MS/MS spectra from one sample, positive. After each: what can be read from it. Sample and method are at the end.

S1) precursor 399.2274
107.0491,27.0 [C7H7O+];108.0807,16.4 [C7H10N+];150.0913,17.4 [C9H12NO+];168.1018,100.0 [C9H14NO2+];169.1053,10.5;214.1226,13.4 [C14H16NO+ (loss of C9H15NO3)];
274.1431,49.5 [C16H20NO3+ (loss of C7H11NO)];275.1749,15.9 [C16H23N2O2+ (loss of C7H8O2)];293.1850,26.9 [C16H25N2O3+ (loss of C7H6O)];399.2275,11.1 [C23H31N2O4+ precursor]
Assignment: Ion C23H31N2O4+, likely [M+H]+ of C23H30N2O4; structure open. Eluted at 4.0 min.

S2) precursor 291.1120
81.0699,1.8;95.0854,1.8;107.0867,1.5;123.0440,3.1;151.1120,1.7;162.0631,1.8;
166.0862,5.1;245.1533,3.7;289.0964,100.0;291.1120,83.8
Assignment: Tentative formulas, best first: C18H15N2O2+ 0.84. The first would be C18H14N2O2 as [M+H]+. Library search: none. Eluted at 3.8 min.

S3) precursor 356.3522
60.0448,4.1 [C2H6NO+];81.0699,2.5 [C6H9+];95.0854,3.0 [C7H11+];107.0492,4.1;133.0649,5.5;200.2010,4.3 [C12H26NO+ (loss of C10H20O)];
251.1790,3.1;281.1169,2.5;297.1839,5.4;356.3520,100.0 [C22H46NO2+ precursor]
Assignment: Ion formula probably C22H46NO2+. Eluted at 3.8 min.

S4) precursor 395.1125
107.0491,100.0 [C7H7O+];139.0391,38.1 [C7H7O3+];153.0182,12.3 [C7H5O4+];165.0182,45.5 [C8H5O4+];179.0339,18.0 [C9H7O4+];183.0289,70.5 [C8H7O5+];
272.1272,12.4;289.0698,13.7 [C15H13O6+ (loss of C7H6O)];301.0697,49.5 [C16H13O6+ (loss of C6H6O)];302.0730,10.3
Assignment: Ion C22H19O7+, likely [M+H]+ of C22H18O7; structure open. Class: Diarylheptanoids. Eluted at 4.0 min.
Possible structures for C22H18O7 [M+H]+ (probability): O=C1c2c(O)cc(O)c(Cc3ccccc3O)c2OC(c2ccc(O)cc2)C1O (in silico), p=0.11 | Gericudranin E, O=C1c2c(cc(O)c(Cc3ccc(O)cc3)c2O)OC(c2ccc(O)cc2)C1O, p=0.04 | O=C1c2c(cc(O)c(Cc3ccccc3O)c2O)OC(c2ccc(O)cc2)C1O (in silico), p=0.03 | none of these, p=0.82

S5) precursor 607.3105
148.0758,25.9 [C9H10NO+];166.0863,100.0 [C9H12NO2+];168.1020,14.5 [C9H14NO2+];180.1020,52.3 [C10H14NO2+];273.1593,10.9 [C16H21N2O2+];291.1694,24.4 [C16H23N2O3+];
301.1537,95.7 [C17H21N2O3+];302.1570,18.8;303.1685,14.1;305.1489,9.9 [C16H21N2O4+]
Assignment: Ion C33H43N4O7+, likely [M+H]+ of C33H42N4O7; structure open. Class: Tetrapyrroles and derivatives. Eluted at 4.0 min.

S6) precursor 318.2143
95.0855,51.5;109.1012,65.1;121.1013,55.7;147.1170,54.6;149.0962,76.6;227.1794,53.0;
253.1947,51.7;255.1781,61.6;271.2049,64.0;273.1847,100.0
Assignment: Ion formula C20H29O3+; adduct and structure open. What was isolated is the M+1 isotope of that ion. Eluted at 3.9 min.

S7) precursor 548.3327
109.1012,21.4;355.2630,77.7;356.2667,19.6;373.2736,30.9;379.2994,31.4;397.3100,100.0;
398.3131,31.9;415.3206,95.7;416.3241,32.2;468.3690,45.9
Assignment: Mass differences fit HPO3 to 468.3690. Low-mass fragments fit 109.1012 C8H13+. Tentative formulas, best first: C29H46N3O7+ 0.11. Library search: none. Eluted at 3.8 min.

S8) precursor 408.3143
81.0699,6.8 [C6H9+];145.1013,6.6 [C11H13+];159.1168,8.5 [C12H15+];213.1638,8.7 [C16H21+ (loss of C8H21NO4)];353.2474,7.4;354.2506,9.1;
355.2629,100.0 [C24H35O2+ (loss of 2 H2O + NH3)];356.2663,29.4;373.2734,29.2 [C24H37O3+ (loss of H2O + NH3)];374.2768,9.8
Assignment: [M+NH4]+ of C24H38O4; a weak lead is 7alpha-hydroxy-3-oxo-5beta-cholan-24-oate, CC(CCC(=O)O)C1CCC2C3C(O)CC4CC(=O)CCC4(C)C3CCC12C or something close to it. Class: Steroids and steroid derivatives. Eluted at 3.8 min.
Possible structures for C24H38O4 [M+NH4]+ (probability): Apocholic acid, CC(CCC(=O)O)C1CCC2=C3CCC4CC(O)CCC4(C)C3CC(O)C21C, p=0.30 | 7alpha-hydroxy-3-oxo-5beta-cholan-24-oate, CC(CCC(=O)O)C1CCC2C3C(O)CC4CC(=O)CCC4(C)C3CCC12C, p=0.12 | none of these, p=0.58

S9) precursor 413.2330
81.0699,40.7 [C6H9+];95.0854,37.4 [C7H11+];145.1012,40.0 [C11H13+];159.1167,63.6 [C12H15+];171.0804,100.0 [C12H11O+];173.1324,37.1 [C13H17+];
219.1378,52.9 [C14H19O2+ (loss of C11H14O3)];355.2628,85.0;359.1999,36.9 [C25H27O2+ (loss of 3 H2O)];377.2111,78.5 [C25H29O3+ (loss of 2 H2O)]
Assignment: Ion formula probably C25H33O5+. Eluted at 4.1 min.

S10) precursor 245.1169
93.0698,7.3 [C7H9+ (loss of C8H8O3)];107.0491,43.3 [C7H7O+ (loss of C8H10O2)];121.0648,78.1 [C8H9O+ (loss of C7H8O2)];122.0681,8.0;123.0804,3.5;137.0600,5.4 [C8H9O2+ (loss of C7H8O)];
139.0755,11.2 [C8H11O2+ (loss of C7H6O)];151.0753,100.0 [C9H11O2+ (loss of C6H6O)];152.0787,11.5;245.1169,34.9 [C15H17O3+ precursor]
Assignment: [M+H]+ of C15H16O3; probably Batatasin IV, COc1cc(O)cc(CCc2ccccc2O)c1 or a near isomer. Class: Stilbenes. Eluted at 4.0 min.
Possible structures for C15H16O3 [M+H]+ (probability): Batatasin IV, COc1cc(O)cc(CCc2ccccc2O)c1, p=0.42 | COc1cc(O)cc(CCc2ccc(O)cc2)c1, p=0.23 | batatasin III, COc1cc(O)cc(CCc2cccc(O)c2)c1, p=0.09 | none of these, p=0.26

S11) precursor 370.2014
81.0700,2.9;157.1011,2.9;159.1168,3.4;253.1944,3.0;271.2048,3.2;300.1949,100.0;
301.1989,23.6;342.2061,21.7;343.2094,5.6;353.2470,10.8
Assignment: Mass differences fit CO to 342.2061. Tentative formulas, best first: C22H28NO4+ 0.34. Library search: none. Eluted at 4.0 min.

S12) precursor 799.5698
133.1012,6.0 [C10H13+];147.1169,8.2 [C11H15+];159.1166,17.6 [C12H15+];161.1324,11.1 [C12H17+];173.1323,7.0 [C13H17+];337.2519,15.4 [C24H33O+];
355.2629,100.0 [C24H35O2+];356.2662,27.0;373.2735,41.4 [C24H37O3+];374.2766,11.2
Assignment: Ion formula probably C48H79O9+. Another ion of the same compound would help confirm this. Eluted at 4.0 min.

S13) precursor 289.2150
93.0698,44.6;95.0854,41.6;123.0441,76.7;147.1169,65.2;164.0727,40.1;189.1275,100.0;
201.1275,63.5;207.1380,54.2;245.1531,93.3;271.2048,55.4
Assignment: Mass differences fit H2O to 271.2048. Tentative formulas, best first: C19H29O2+ 0.86. Under C19H29O2+: peaks explained: 271.2048 C19H27O+, 245.1531 C16H21O2+, 207.1380 C13H19O2+, 201.1275 C14H17O+, 189.1275 C13H17O+, 147.1169 C11H15+, 123.0441 C7H7O2+, 95.0854 C7H11+, 93.0698 C7H9+. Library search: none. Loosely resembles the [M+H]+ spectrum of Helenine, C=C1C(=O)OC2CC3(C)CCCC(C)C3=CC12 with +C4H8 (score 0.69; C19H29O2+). Eluted at 3.8 min.

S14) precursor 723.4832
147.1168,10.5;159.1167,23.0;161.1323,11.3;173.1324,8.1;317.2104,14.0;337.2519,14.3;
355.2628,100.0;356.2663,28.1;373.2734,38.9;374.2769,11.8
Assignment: Low-mass fragments fit 173.1324 C13H17+, 161.1323 C12H17+, 159.1167 C12H15+, 147.1168 C11H15+. No confident formula. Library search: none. Eluted at 3.9 min.

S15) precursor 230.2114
55.0547,34.0 [C4H7+ (loss of C9H21NO2)];69.0702,61.0 [C5H9+ (loss of C8H19NO2)];81.0700,36.8 [C6H9+ (loss of C7H19NO2)];83.0857,50.4 [C6H11+ (loss of C7H17NO2)];95.0855,58.0 [C7H11+ (loss of C6H17NO2)];97.1012,58.4 [C7H13+ (loss of C6H15NO2)];
121.1012,51.0 [C9H13+ (loss of C4H15NO2)];177.1639,100.0 [C13H21+ (loss of 2 H2O + NH3)];195.1748,50.3 [C13H23O+ (loss of H2O + NH3)];204.1024,34.5
Assignment: Ion C13H28NO2+, likely [M+H]+ of C13H27NO2; structure open. Class: Fatty Acyls. Eluted at 3.9 min.
Possible structures for C13H27NO2 [M+H]+ (probability): NC(=O)CCCCCCCCCCCCO (in silico), p=0.07 | 13-amino-tridecanoic acid, NCCCCCCCCCCCCC(=O)O, p=0.05 | 12-aminotridecanoic acid, CC(N)CCCCCCCCCCC(=O)O, p=0.05 | none of these, p=0.83

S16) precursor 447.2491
88.0393,22.7;131.0856,26.2 [C10H11+];133.0609,54.1;211.1481,33.6 [C16H19+];213.1638,36.1 [C16H21+];241.1948,100.0 [C18H25+];
242.1981,22.5;259.1687,23.3 [C17H23O2+ (loss of C7H17KO3)];269.1894,78.0 [C14H30KO2+ (loss of C10H10O3)];287.1997,46.0 [C19H27O2+ (loss of C5H13KO3)]
Assignment: [M+K]+ of C24H40O5; probably cholic acid, CC(CCC(=O)O)C1CCC2C3C(O)CC4CC(O)CCC4(C)C3CC(O)C12C or a near isomer. This scan alone may not settle the call. Eluted at 3.9 min.
Possible structures for C24H40O5 [M+K]+ (probability): cholic acid, CC(CCC(=O)O)C1CCC2C3C(O)CC4CC(O)CCC4(C)C3CC(O)C12C, p=0.12 | none of these, p=0.88

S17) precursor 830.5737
335.2361,12.9 [C24H31O+];353.2473,56.0 [C24H33O2+];354.2509,10.1;355.2627,10.2 [C24H35O2+];371.2580,100.0 [C24H35O3+];372.2614,19.7;
389.2686,75.7 [C24H37O4+];390.2719,14.4;407.2793,82.0 [C24H39O5+];408.2826,15.9
Assignment: [2M+NH4]+ of C24H38O5; probably 3-Dehydrocholic acid, CC(CCC(=O)O)C1CCC2C3C(O)CC4CC(=O)CCC4(C)C3CC(O)C12C or a near isomer. Class: Steroids and steroid derivatives. Another ion of the same compound would help confirm this. Eluted at 4.1 min.

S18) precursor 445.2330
87.0553,25.1 [C3H7N2O+];109.1012,32.0 [C8H13+];121.1013,42.1 [C9H13+];126.0221,50.8;133.0609,57.2 [C4H9N2O3+];285.1843,100.0 [C19H25O2+ (loss of C5H8N2O4)];
286.1876,24.6;398.2358,52.8;399.2367,35.1;400.2222,33.9
Assignment: Ion C24H33N2O6+, likely [M+H]+ of C24H32N2O6; structure open. Eluted at 3.8 min.

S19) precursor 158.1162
55.9349,34.7;56.0499,21.3 [C3H6N+ (loss of C5H10O2)];69.0702,26.1 [C5H9+ (loss of C3H7NO2)];86.0965,46.3 [C5H12N+ (loss of C3H4O2)];112.0758,21.7 [C6H10NO+ (loss of C2H6O)];112.1121,100.0 [C7H14N+ (loss of CH2O2)];
125.0027,29.1;128.9509,35.3;146.9614,33.6;158.1177,26.5 [C8H16NO2+ precursor]
Assignment: Ion C8H16NO2+, likely [M+H]+ of C8H15NO2; structure open. Eluted at 4.2 min.

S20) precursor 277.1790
97.0647,12.1 [C6H9O+ (loss of C11H16O2)];109.0648,29.4 [C7H9O+ (loss of C10H16O2)];121.1012,33.5 [C9H13+ (loss of C8H12O3)];123.0804,55.1 [C8H11O+ (loss of C9H14O2)];139.1118,12.2 [C9H15O+ (loss of C8H10O2)];165.0910,22.5 [C10H13O2+ (loss of C7H12O)];
213.1638,26.2 [C16H21+ (loss of CH2O2 + H2O)];231.1741,62.4 [C16H23O+ (loss of CH2O2)];232.1774,13.3;277.1791,100.0 [C17H25O3+ precursor]
Assignment: Tentatively 13-Keto-8(14)-Podocarpen-18-oic acid, CC1(C(=O)O)CCCC2(C)C3CCC(=O)C=C3CCC12 (C17H24O3, [M+H]+). Eluted at 4.0 min.
Possible structures for C17H24O3 [M+H]+ (probability): 13-Keto-8(14)-Podocarpen-18-oic acid, CC1(C(=O)O)CCCC2(C)C3CCC(=O)C=C3CCC12, p=0.61 | none of these, p=0.39

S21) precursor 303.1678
124.0758,9.7 [C7H10NO+ (loss of C10H13NO2)];148.0757,10.1 [C9H10NO+ (loss of C8H13NO2)];166.0862,16.4 [C9H12NO2+ (loss of C8H11NO)];180.1019,23.0 [C10H14NO2+ (loss of C7H9NO)];230.1408,5.2;243.1488,99.5 [C15H19N2O+ (loss of C2H4O2)];
244.1522,20.1;256.2136,4.2;285.1585,4.7 [C17H21N2O2+ (loss of H2O)];303.1689,100.0 [C17H23N2O3+ precursor]
Assignment: [M+H]+ of C17H22N2O3; a weak lead is CCC1=C(C)C(=O)NC1=Cc1[nH]c(C)c(CCC(=O)O)c1C or something close to it. Class: Tetrapyrroles and derivatives. Eluted at 4.0 min.
Possible structures for C17H22N2O3 [M+H]+ (probability): CCC1=C(C)C(=O)NC1=Cc1[nH]c(C)c(CCC(=O)O)c1C, p=0.29 | CCC1=C(CC)C(=Cc2[nH]cc(CCC(=O)O)c2C)NC1=O, p=0.05 | CCC1=C(C)C(=O)NC1=Cc1cc(C)c(CCCC(=O)O)[nH]1, p=0.04 | none of these, p=0.62

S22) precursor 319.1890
91.0541,55.2 [C7H7+];95.0854,59.4 [C7H11+];109.1012,73.1 [C8H13+];147.1168,51.4 [C11H15+ (loss of C8H12O4)];227.1791,53.5 [C17H23+ (loss of C2H4O4)];255.1778,64.8;
255.2141,65.5;273.1889,80.9;273.2250,100.0;301.2199,46.9
Assignment: Ion formula C19H27O4+; adduct and structure open. Eluted at 3.9 min.

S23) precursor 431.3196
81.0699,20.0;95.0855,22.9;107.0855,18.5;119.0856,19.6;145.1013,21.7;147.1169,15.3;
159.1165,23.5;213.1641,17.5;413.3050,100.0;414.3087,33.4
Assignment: Low-mass fragments fit 159.1165 C12H15+, 147.1169 C11H15+, 145.1013 C11H13+, 119.0856 C9H11+, 107.0855 C8H11+, 95.0855 C7H11+, 81.0699 C6H9+. No confident formula. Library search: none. Eluted at 3.9 min.

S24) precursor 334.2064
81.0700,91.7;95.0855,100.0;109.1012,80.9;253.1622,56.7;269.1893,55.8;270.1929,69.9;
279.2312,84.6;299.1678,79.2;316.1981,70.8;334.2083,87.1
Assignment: Mass differences fit H2O to 316.1981. Low-mass fragments fit 109.1012 C8H13+, 95.0855 C7H11+, 81.0700 C6H9+. No confident formula. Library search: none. Eluted at 4.1 min.

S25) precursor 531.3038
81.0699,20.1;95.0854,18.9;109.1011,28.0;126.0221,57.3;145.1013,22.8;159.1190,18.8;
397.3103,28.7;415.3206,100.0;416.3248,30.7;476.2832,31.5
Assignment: Low-mass fragments fit 145.1013 C11H13+, 109.1011 C8H13+, 95.0854 C7H11+, 81.0699 C6H9+. No confident formula. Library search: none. Eluted at 3.9 min.

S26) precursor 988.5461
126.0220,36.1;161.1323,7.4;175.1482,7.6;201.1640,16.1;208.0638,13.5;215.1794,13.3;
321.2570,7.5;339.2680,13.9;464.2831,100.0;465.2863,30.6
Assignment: Low-mass fragments fit 161.1323 C12H17+. No confident formula. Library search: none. Eluted at 4.1 min.

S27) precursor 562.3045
95.0855,5.5 [C7H11+];159.1189,4.2;269.1891,5.3 [C19H25O+];393.2784,12.2;411.2895,26.8;412.2921,8.6;
429.3000,100.0 [C24H45O4S+ (loss of C3H3NO5)];430.3034,33.8;482.3479,48.2 [C27H48NO6+ (loss of SO3)];483.3511,16.5
Assignment: Ion formula probably C27H48NO9S+. Eluted at 3.9 min.

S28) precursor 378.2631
126.0220,6.7;195.1172,6.4 [C15H15+ (loss of C7H21NO4)];211.1483,9.8;251.1791,18.1 [C19H23+ (loss of C3H13NO4)];269.1893,30.3 [C19H25O+ (loss of C3H11NO3)];270.1931,7.4;
297.1840,100.0 [C20H25O2+ (loss of C2H11NO2)];298.1874,29.1;315.1948,75.5 [C20H27O3+ (loss of C2H9NO)];316.1980,17.3
Assignment: Ion C22H36NO4+, likely [M+NH4]+ of C22H32O4; structure open. Class: Prenol lipids. Eluted at 4.0 min.

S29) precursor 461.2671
95.0856,36.9 [C7H11+];109.1013,37.8 [C8H13+];121.1013,47.2 [C9H13+];126.0220,100.0 [C2H8NO3S+];147.0788,35.8;159.1169,37.1 [C12H15+];
241.1946,42.3 [C18H25+];269.1897,44.0 [C19H25O+ (loss of C3H16N2O5S)];337.2522,33.3 [C16H37N2O3S+ (loss of C6H4O3)];398.2356,82.5 [C21H36NO4S+ (loss of CH5NO2)]
Assignment: Ion formula probably C22H41N2O6S+. Another ion of the same compound would help confirm this. Eluted at 3.9 min.

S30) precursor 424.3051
159.1167,15.1 [C12H15+];213.1638,14.2 [C16H21+];335.2362,32.4 [C24H31O+ (loss of H11NO4)];353.2473,99.8 [C24H33O2+ (loss of H9NO3)];354.2505,31.0;355.2626,40.3;
371.2579,100.0 [C24H35O3+ (loss of 2 H2O + NH3)];372.2613,31.6;373.2724,19.8;389.2685,44.2 [C24H37O4+ (loss of H2O + NH3)]
Assignment: [M+NH4]+ of C24H38O5; probably 3-alpha-7-beta-12-keto, CC(CCC(=O)O)C1CCC2C3C(O)CC4CC(O)CCC4(C)C3CC(=O)C12C or a near isomer. Class: Steroids and steroid derivatives. Eluted at 4.1 min.
Possible structures for C24H38O5 [M+NH4]+ (probability): 3-alpha-7-beta-12-keto, CC(CCC(=O)O)C1CCC2C3C(O)CC4CC(O)CCC4(C)C3CC(=O)C12C, p=0.48 | 3alpha,12beta-Dihydroxy-11-oxo-5beta-cholan-24-oic Acid, CC(CCC(=O)O)C1CCC2C3CCC4CC(O)CCC4(C)C3C(=O)C(O)C12C, p=0.07 | CC(CCC(=O)O)C1CCC2C3C(O)CC4CC(O)CCC4(C)C3C(=O)CC12C, p=0.03 | none of these, p=0.42

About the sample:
Sample origin: Mus musculus
Instrument: Q-Exactive
Preparation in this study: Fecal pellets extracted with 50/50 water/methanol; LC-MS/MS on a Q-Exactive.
Latitude and longitude as deposited: 32.84 N, 117.26 W
Genotype: LDLR knockout
Dose: 8 weeks
Treatment: intermittent hypoxia (IHH)
Medium: high-fat diet
Extract: 50/50 water/methanol
Material: feces
Setting: In chamber
Cage: 2
Time: collection 15
Study: Mouse Fecal Metabolites
Accession: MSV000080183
